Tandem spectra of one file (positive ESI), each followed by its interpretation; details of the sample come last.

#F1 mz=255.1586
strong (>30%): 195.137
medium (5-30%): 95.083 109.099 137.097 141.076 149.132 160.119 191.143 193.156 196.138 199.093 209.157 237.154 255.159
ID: C14H23O4+; most likely C14H22O4 as [M+H]+. No structure assigned. Eluted at 3.2 min.
Assigned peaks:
m/z 149.132 C11H17+ (loss of C3H6O4)
m/z 191.143 C13H19O+ (loss of CH2O2 + H2O)
m/z 195.137 C12H19O2+ (loss of C2H4O2)
m/z 255.159 C14H23O4+ (precursor)

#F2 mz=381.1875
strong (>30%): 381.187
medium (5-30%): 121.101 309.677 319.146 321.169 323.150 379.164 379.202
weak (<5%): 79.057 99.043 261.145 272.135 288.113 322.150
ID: Ion formula probably C18H30NaO7+. Eluted at 3.2 min.

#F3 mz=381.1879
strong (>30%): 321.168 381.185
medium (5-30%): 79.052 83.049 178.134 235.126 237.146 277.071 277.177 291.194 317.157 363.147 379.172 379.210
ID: Ion formula probably C18H30NaO7+. A better scan would help confirm this. Eluted at 3.2 min.

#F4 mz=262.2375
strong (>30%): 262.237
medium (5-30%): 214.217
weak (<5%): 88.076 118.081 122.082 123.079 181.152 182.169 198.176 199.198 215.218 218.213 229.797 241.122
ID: Ion formula probably C14H32NO3+. A better scan would help confirm this. Eluted at 3.2 min.

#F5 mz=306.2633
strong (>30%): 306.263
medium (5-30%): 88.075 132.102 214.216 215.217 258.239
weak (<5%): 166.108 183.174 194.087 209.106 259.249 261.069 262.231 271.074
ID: Ion formula probably C16H36NO4+. Eluted at 3.2 min.
Assigned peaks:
m/z 88.075 C4H10NO+
m/z 132.102 C6H14NO2+ (loss of C10H22O2)
m/z 214.216 C13H28NO+ (loss of C3H8O3)
m/z 258.239 C15H32NO2+ (loss of CH4O2)
m/z 306.263 C16H36NO4+ (precursor)

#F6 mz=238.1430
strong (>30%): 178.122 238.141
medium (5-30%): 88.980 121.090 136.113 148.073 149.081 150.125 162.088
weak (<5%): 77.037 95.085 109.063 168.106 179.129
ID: C13H20NO3+; most likely C13H19NO3 as [M+H]+. No structure assigned. Eluted at 3.2 min.
Assigned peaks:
m/z 77.037 C6H5+ (loss of C7H15NO3)
m/z 95.085 C7H11+ (loss of C6H9NO3)
m/z 109.063 C7H9O+ (loss of C6H11NO2)
m/z 148.073 C9H10NO+ (loss of C4H10O2)
m/z 178.122 C11H16NO+ (loss of C2H4O2)
m/z 238.141 C13H20NO3+ (precursor)

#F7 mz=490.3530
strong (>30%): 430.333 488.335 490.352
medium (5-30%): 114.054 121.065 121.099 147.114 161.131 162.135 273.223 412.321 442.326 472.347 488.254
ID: Ion formula probably C29H48NO5+. A better scan would help confirm this. Eluted at 3.2 min.

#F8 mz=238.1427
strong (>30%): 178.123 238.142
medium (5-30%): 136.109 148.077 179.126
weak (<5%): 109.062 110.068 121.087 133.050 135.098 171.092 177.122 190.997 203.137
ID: The ion is C13H20NO3+. A better scan would help confirm this. Eluted at 3.2 min.

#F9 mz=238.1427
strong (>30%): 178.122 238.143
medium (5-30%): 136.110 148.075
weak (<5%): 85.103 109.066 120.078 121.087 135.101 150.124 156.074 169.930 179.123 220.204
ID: C13H20NO3+; most likely C13H19NO3 as [M+H]+. No structure assigned. A better scan would help confirm this. Eluted at 3.2 min.
Assigned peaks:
m/z 136.110 C9H14N+ (loss of C4H6O3)
m/z 148.075 C9H10NO+ (loss of C4H10O2)
m/z 178.122 C11H16NO+ (loss of C2H4O2)
m/z 238.143 C13H20NO3+ (precursor)

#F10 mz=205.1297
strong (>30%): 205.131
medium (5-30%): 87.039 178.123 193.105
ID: Ion formula probably C10H18N2NaO+. A better scan would help confirm this. Eluted at 3.2 min.

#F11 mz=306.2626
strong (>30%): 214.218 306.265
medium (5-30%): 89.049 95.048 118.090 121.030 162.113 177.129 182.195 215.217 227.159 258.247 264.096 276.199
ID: Unassigned. Eluted at 3.2 min.

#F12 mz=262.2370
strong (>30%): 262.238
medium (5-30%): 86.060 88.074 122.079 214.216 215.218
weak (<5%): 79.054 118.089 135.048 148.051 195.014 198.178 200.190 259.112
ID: Ion formula probably C14H32NO3+. A better scan would help confirm this. Eluted at 3.2 min.
Assigned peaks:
m/z 79.054 C6H7+ (loss of C8H25NO3)
m/z 86.060 C4H8NO+ (loss of C10H24O2)
m/z 88.074 C4H10NO+ (loss of C10H22O2)
m/z 122.079 C4H12NO3+ (loss of C10H20)
m/z 214.216 C13H28NO+ (loss of CH4O2)
m/z 262.238 C14H32NO3+ (precursor)

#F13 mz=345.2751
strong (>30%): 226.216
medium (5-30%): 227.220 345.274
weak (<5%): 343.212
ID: [M+H]+ of C18H36N2O4; a weak lead is CCCCCCCCCCCC(=O)NCCN(CCO)CC(=O)O or something close to it. Eluted at 3.3 min.
Assigned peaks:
m/z 226.216 C14H28NO+ (loss of C4H9NO3)
m/z 345.274 C18H37N2O4+ (precursor)
Candidates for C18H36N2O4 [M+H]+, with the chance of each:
CCCCCCCCCCCC(=O)NCCN(CCO)CC(=O)O 0.51
other 0.49

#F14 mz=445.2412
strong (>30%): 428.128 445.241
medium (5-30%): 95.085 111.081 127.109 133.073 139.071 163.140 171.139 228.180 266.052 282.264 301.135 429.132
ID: Ion formula probably C20H38NaO9+. A better scan would help confirm this. Eluted at 3.4 min.

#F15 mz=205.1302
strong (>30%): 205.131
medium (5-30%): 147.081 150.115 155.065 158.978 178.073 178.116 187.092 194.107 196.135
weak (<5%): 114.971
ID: The ion is C10H18N2NaO+. This ion alone may not settle the call. Eluted at 3.4 min.

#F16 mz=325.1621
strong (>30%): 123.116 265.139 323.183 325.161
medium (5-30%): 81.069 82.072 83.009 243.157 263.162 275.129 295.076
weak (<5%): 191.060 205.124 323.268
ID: Ion formula probably C15H26NaO6+. A better scan would help confirm this. Eluted at 3.4 min.
Assigned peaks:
m/z 81.069 C6H9+
m/z 83.009 C2H4NaO2+
m/z 123.116 C9H15+
m/z 243.157 C13H23O4+ (loss of C2H3NaO2)
m/z 265.139 C13H22NaO4+ (loss of C2H4O2)
m/z 325.161 C15H26NaO6+ (precursor)

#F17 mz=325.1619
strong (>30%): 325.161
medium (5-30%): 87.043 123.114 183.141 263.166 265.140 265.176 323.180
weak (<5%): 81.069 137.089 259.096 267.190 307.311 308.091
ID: Ion formula probably C15H26NaO6+. A better scan would help confirm this. Eluted at 3.4 min.

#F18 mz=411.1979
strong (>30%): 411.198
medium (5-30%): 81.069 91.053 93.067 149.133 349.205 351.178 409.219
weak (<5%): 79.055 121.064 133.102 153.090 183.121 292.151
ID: Ion formula probably C19H32NaO8+. A better scan would help confirm this. Eluted at 3.4 min.

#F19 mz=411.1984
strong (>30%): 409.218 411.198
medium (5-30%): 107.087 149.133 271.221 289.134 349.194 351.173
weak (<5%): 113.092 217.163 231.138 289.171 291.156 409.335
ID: Ion formula probably C19H32NaO8+. A better scan would help confirm this. Eluted at 3.5 min.

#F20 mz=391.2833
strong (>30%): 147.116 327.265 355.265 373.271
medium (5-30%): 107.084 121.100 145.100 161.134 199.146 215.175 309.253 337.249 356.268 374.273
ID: [M+H]+ of C24H38O4; a weak lead is 12-Ketolithocholic acid, CC(CCC(=O)O)C1CCC2C3CCC4CC(O)CCC4(C)C3CC(=O)C12C or something close to it. Class: Steroids and steroid derivatives. Eluted at 3.5 min.
Assigned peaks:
m/z 107.084 C8H11+
m/z 121.100 C9H13+
m/z 145.100 C11H13+
m/z 147.116 C11H15+
m/z 199.146 C15H19+ (loss of C9H20O4)
m/z 309.253 C23H33+ (loss of CH6O4)
m/z 327.265 C23H35O+ (loss of CH2O2 + H2O)
m/z 337.249 C24H33O+ (loss of 3 H2O)
m/z 373.271 C24H37O3+ (loss of H2O)
Candidates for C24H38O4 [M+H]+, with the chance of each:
12-Ketolithocholic acid, CC(CCC(=O)O)C1CCC2C3CCC4CC(O)CCC4(C)C3CC(=O)C12C 0.24
3beta-Hydroxy-11-oxo-5beta-cholan-24-oic Acid, CC(CCC(=O)O)C1CCC2C3CCC4CC(O)CCC4(C)C3C(=O)CC12C 0.08
3a,7k-chenodeoxy-cholic-acid, CC(CCC(=O)O)C1CCC2C3C(=O)CC4CC(O)CCC4(C)C3CCC12C 0.05
other 0.63

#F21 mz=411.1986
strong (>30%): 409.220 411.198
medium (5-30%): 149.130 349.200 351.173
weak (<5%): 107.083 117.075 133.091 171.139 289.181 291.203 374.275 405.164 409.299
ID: The ion is C19H32NaO8+. A better scan would help confirm this. Eluted at 3.5 min.

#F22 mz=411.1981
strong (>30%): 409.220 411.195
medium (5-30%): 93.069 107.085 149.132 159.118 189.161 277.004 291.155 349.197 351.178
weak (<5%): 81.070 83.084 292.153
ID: C19H32NaO8+; most likely C19H32O8 as [M+Na]+. No structure assigned. Eluted at 3.5 min.
Assigned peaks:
m/z 81.070 C6H9+
m/z 83.084 C6H11+
m/z 93.069 C7H9+
m/z 107.085 C8H11+
m/z 149.132 C11H17+
m/z 349.197 C18H30NaO5+ (loss of CH2O3)
m/z 351.178 C19H27O6+ (loss of H5NaO2)
m/z 411.195 C19H32NaO8+ (precursor)

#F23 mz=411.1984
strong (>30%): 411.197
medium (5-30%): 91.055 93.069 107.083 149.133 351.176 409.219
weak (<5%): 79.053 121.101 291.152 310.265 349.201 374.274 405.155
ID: The ion is C19H32NaO8+. A better scan would help confirm this. Eluted at 3.5 min.

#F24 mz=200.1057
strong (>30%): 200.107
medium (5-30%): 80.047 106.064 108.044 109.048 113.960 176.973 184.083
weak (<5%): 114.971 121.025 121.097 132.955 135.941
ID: Ion formula probably C13H14NO+. Eluted at 3.6 min.

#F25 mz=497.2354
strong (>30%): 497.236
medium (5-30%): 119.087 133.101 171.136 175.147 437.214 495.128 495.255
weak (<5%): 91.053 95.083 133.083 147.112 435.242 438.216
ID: Ion formula probably C25H37O10+. A better scan would help confirm this. Eluted at 3.6 min.

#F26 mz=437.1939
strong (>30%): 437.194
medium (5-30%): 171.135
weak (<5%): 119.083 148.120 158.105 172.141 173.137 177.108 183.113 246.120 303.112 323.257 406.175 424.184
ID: Ion formula probably C24H30NaO6+. A better scan would help confirm this. Eluted at 3.6 min.

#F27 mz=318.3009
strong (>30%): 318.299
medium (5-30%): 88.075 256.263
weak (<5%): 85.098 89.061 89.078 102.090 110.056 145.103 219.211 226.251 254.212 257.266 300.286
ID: Ion formula probably C18H40NO3+. Eluted at 3.7 min.
Assigned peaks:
m/z 88.075 C4H10NO+
m/z 102.090 C5H12NO+
m/z 226.251 C15H32N+ (loss of C3H8O3)
m/z 256.263 C16H34NO+ (loss of C2H6O2)
m/z 300.286 C18H38NO2+ (loss of H2O)
m/z 318.299 C18H40NO3+ (precursor)

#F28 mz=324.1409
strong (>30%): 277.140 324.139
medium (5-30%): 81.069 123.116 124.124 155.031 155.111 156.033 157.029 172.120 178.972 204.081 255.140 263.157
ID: The ion is C14H23NNaO6+. A better scan would help confirm this. Eluted at 3.7 min.

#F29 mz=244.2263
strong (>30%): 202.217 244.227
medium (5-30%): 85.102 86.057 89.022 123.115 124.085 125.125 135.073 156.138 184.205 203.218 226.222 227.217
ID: Neutral losses: C2H4O2 to 184.205. Eluted at 3.7 min.

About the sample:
Sample origin: Homo sapiens
Instrument: maXis
Preparation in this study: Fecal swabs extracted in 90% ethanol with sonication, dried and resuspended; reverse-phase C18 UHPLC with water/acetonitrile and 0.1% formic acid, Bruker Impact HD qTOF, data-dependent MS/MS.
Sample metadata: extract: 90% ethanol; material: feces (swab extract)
Dataset: AMG 500 09202016
